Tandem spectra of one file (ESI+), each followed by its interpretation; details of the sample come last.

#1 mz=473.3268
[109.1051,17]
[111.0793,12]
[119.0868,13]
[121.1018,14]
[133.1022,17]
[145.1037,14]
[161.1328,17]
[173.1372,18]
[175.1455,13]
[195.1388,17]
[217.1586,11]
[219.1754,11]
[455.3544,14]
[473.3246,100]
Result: Best ion formula, uncertain: C29H45O5+. Retention 400 s.

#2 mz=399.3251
[109.0999,27]
[121.1013,60] C9H13+
[133.1010,70] C10H13+
[135.1151,52]
[147.1166,73] C11H15+
[149.1330,28] C11H17+
[159.1167,33] C12H15+
[161.1336,32]
[175.1497,37]
[177.1263,36] C12H17O+
[191.1791,100] C14H23+
[192.1815,34]
[195.1382,39] C12H19O2+
[203.1780,48]
Result: Best ion formula, uncertain: C27H43O2+. This scan alone may not settle the call. (p = 0.80). Retention 408 s.

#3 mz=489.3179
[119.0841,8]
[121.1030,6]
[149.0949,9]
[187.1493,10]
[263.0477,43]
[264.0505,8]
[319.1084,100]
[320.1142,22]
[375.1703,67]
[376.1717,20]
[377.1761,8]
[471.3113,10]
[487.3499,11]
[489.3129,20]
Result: Best ion formula, uncertain: C27H46NaO6+. Another ion of the same compound would help confirm this. Much of the strong signal is not assigned to this ion. Retention 406 s.

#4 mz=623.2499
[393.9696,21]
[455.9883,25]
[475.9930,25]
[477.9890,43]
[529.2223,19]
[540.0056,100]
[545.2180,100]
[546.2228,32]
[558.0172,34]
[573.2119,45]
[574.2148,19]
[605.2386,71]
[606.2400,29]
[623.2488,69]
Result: Ion C35H35N4O7+, likely [M+H]+ of C35H34N4O7; structure open. Retention 410 s.

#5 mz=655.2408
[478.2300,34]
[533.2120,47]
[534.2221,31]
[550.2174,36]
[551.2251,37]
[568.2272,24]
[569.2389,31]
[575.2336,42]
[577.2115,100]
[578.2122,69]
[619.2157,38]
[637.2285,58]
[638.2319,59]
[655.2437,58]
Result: Mass differences fit H2O to 637.2285, C3H2O3 to 569.2389. Retention 413 s.

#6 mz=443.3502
[105.0711,17]
[109.1013,19] C8H13+
[123.1183,17]
[133.1016,39] C10H13+
[145.1022,19]
[147.1175,20] C11H15+
[157.1024,22]
[159.1174,25] C12H15+
[161.1271,18]
[173.1317,22] C13H17+
[175.1106,26] C12H15O+
[223.1502,18]
[425.3430,35] C29H45O2+ (H2O lost)
[443.3492,100] C29H47O3+ (precursor)
Result: Best ion formula, uncertain: C29H47O3+. This scan alone may not settle the call. (p = 0.75). Retention 411 s.

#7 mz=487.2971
[109.0639,3]
[228.1458,3]
[229.1561,3]
[259.2380,3]
[263.0460,53] C13H12O4P+
[264.0490,10]
[319.1086,85] C17H20O4P+
[320.1089,13]
[337.1209,4]
[375.1707,100] C21H28O4P+
[376.1728,23]
[377.1816,3]
[431.2307,9]
[432.2368,2]
Result: [M+H]+ of C29H43O4P; best candidate, uncertain: CC(C)(C)c1cc2c(c(C(C)(C)C)c1)OP(=O)(O)Oc1c(cc(C(C)(C)C)cc1C(C)(C)C)C2. (p = 0.56). Retention 409 s.
Structure candidates for C29H43O4P [M+H]+, most likely first: CC(C)(C)c1cc2c(c(C(C)(C)C)c1)OP(=O)(O)Oc1c(cc(C(C)(C)C)cc1C(C)(C)C)C2 (56%); not listed (44%)

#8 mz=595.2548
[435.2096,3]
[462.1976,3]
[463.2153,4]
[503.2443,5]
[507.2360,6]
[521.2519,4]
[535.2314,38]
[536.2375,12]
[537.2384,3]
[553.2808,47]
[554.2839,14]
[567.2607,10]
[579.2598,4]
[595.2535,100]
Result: Ion C34H35N4O6+, likely [M+H]+ of C34H34N4O6; structure open. Retention 418 s.

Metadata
Sample origin: Atta texana
Mass spectrometer: maXis
Material: fungus garden
Setting: fungus garden layer C
Extract: dichloromethane-methanol (2:1)
Method: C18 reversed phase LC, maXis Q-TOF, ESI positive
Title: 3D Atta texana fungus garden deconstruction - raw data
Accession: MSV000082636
